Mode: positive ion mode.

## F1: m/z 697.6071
<5%: 234.090,431.742,554.340,661.054,320.728,208.895,122.021,386.105,168.860,101.026 | 5-30%: 325.884,189.116,181.083,302.313,667.539,418.366 | >30%: 311.294 [C20H39O2+],312.298
ID: Best ion formula, uncertain: C41H81N2O6+. Another ion of the same compound would help confirm this. (p = 0.79). RT = 24.4 min

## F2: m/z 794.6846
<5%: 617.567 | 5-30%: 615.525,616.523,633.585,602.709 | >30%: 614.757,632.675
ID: The ion is C48H92NO7+. A better scan would help confirm this. Some main peaks are unassigned, so the spectrum may be mixed. RT = 24.4 min

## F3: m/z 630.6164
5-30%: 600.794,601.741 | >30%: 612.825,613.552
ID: The ion is C42H80NO2+. A better scan would help confirm this. Some main peaks are unassigned, so the spectrum may be mixed. RT = 24.4 min

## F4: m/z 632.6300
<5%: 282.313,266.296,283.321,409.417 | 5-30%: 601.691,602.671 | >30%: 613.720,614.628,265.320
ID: The ion is C42H82NO2+. A better scan would help confirm this. Some main peaks are unassigned, so the spectrum may be mixed. RT = 24.5 min

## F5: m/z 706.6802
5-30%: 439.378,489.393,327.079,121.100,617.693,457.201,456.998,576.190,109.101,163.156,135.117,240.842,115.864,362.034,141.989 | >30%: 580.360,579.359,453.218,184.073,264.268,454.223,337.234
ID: Low-mass fragments fit 135.117 C10H15+, 109.101 C8H13+. RT = 24.5 min

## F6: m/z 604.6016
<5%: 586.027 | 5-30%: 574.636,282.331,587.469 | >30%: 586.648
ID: The ion is C40H78NO2+. A better scan would help confirm this. Some main peaks are unassigned, so the spectrum may be mixed. RT = 24.5 min

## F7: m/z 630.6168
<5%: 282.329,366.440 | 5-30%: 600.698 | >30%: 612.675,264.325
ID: Best ion formula, uncertain: C42H80NO2+. A better scan would help confirm this. Some main peaks are unassigned, so the spectrum may be mixed. RT = 24.6 min

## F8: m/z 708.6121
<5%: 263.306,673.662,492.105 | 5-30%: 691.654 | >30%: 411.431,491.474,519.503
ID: Best ion formula, uncertain: C43H82NO6+. A better scan would help confirm this. RT = 24.6 min

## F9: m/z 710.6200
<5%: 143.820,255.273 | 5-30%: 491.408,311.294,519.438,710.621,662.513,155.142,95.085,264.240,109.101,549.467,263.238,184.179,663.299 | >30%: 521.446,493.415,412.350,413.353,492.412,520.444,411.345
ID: Low-mass fragments fit 155.142 C10H19O+, 109.101 C8H13+, 95.085 C7H11+. RT = 24.7 min

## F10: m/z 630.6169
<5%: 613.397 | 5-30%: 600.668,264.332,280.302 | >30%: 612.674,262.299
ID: The ion is C42H80NO2+. A better scan would help confirm this. Some main peaks are unassigned, so the spectrum may be mixed. RT = 24.7 min

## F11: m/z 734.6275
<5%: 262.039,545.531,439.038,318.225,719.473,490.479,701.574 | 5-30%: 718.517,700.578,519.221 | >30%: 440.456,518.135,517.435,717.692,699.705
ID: The ion is C45H84NO6+. A better scan would help confirm this. Some main peaks are unassigned, so the spectrum may be mixed. RT = 24.8 min

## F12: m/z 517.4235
<5%: 121.087 [C5H13O3+],187.163,331.187,175.155,119.055 | 5-30%: 261.209,257.204,243.206,183.143,299.232,443.393,333.275,461.406,161.121,173.141,499.331,147.112,425.368,133.055,135.077,145.146 | >30%: 317.247 [C21H33O2+]
ID: Best ion formula, uncertain: C33H57O4+. (p = 0.84). RT = 24.8 min

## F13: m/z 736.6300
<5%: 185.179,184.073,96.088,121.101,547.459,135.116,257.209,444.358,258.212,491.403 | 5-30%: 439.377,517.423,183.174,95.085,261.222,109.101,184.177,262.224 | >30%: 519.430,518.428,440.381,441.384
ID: Low-mass fragments fit 109.101 C8H13+, 95.085 C7H11+. RT = 24.8 min

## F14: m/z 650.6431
<5%: 265.270,368.388,366.373,95.085 | 5-30%: 650.643 [C42H84NO3+ (precursor)],266.284 [C18H36N+],302.305 [C18H40NO2+],264.268 [C18H34N+],282.279 [C18H36NO+],614.622 [C42H80NO+ loss of 2 H2O],300.289 [C18H38NO2+] | >30%: 632.633 [C42H82NO2+ loss of H2O],284.294 [C18H38NO+]
ID: Tentatively the lipid Cer 42:1;O2 (C42H83NO3, [M+H]+). (p = 0.66). RT = 24.9 min

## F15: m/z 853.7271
<5%: 184.073,97.101 [C7H13+],575.502 [C37H67O4+],149.133 [C11H17+],543.476 [C36H63O3+],239.237 [C16H31O+] | 5-30%: 541.462 [C36H61O3+],523.450 [C36H59O2+],313.273 [C19H37O3+],599.503 [C39H67O4+],95.085 [C7H11+],615.497 [C39H67O5+],571.472 [C37H63O4+],613.480 [C39H65O5+],109.101 [C8H13+],261.221 [C18H29O+],835.717 [C55H95O5+ loss of H2O],121.101 [C9H13+],135.117 [C10H15+],123.117 [C9H15+] | >30%: 853.726 [C55H97O6+ (precursor)],597.487 [C39H65O4+]
ID: Best ion formula, uncertain: C55H97O6+. (p = 0.69). RT = 24.9 min

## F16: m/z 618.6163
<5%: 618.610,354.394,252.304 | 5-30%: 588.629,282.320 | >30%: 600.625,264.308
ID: Reads as inorganic or metal-containing ion. (p = 0.80). RT = 24.9 min

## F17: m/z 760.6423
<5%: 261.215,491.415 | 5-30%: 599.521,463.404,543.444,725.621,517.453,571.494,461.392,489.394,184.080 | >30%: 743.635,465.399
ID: The ion is C47H86NO6+. A better scan would help confirm this. RT = 25.0 min

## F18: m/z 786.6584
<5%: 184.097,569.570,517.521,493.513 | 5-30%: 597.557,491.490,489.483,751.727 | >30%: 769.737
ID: The ion is C49H88NO6+. A better scan would help confirm this. Some main peaks are unassigned, so the spectrum may be mixed. RT = 25.1 min

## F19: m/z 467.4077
<5%: 193.195 [C14H25+],184.178,110.104,96.089,212.209,151.148,124.120 | 5-30%: 211.206 [C14H27O+],123.117 [C9H15+],97.101 [C7H13+],111.117 [C8H15+],137.133 [C10H17+],165.164 [C12H21+] | >30%: 467.409 [C29H55O4+ (precursor)],95.085 [C7H11+],109.101 [C8H13+],183.174 [C12H23O+]
ID: Best ion formula, uncertain: C29H55O4+. RT = 25.2 min

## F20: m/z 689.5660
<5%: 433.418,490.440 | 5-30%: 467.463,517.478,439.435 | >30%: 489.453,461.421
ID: The ion is C41H78NaO6+. A better scan would help confirm this. RT = 25.2 min

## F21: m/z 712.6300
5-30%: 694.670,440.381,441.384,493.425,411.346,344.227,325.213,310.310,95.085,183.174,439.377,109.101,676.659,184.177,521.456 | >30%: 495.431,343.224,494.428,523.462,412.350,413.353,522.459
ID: Low-mass fragments fit 109.101 C8H13+, 95.085 C7H11+. RT = 25.3 min

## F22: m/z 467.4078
<5%: 165.164 [C12H21+],193.195 [C14H25+],151.148,239.236 | 5-30%: 183.174 [C12H23O+],123.117 [C9H15+],211.205 [C14H27O+],97.101 [C7H13+],137.132 [C10H17+],155.143 [C10H19O+],111.116 [C8H15+] | >30%: 467.408 [C29H55O4+ (precursor)],95.085 [C7H11+],109.101 [C8H13+]
ID: Best ion formula, uncertain: C29H55O4+. Likely class: Glycerolipids. (p = 0.66). RT = 25.3 min

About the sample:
Species: Homo sapiens
MS platform: LTQ Velos ETD
Method: LC-MS/MS lipidomics positive mode
Material: blood plasma
Clinical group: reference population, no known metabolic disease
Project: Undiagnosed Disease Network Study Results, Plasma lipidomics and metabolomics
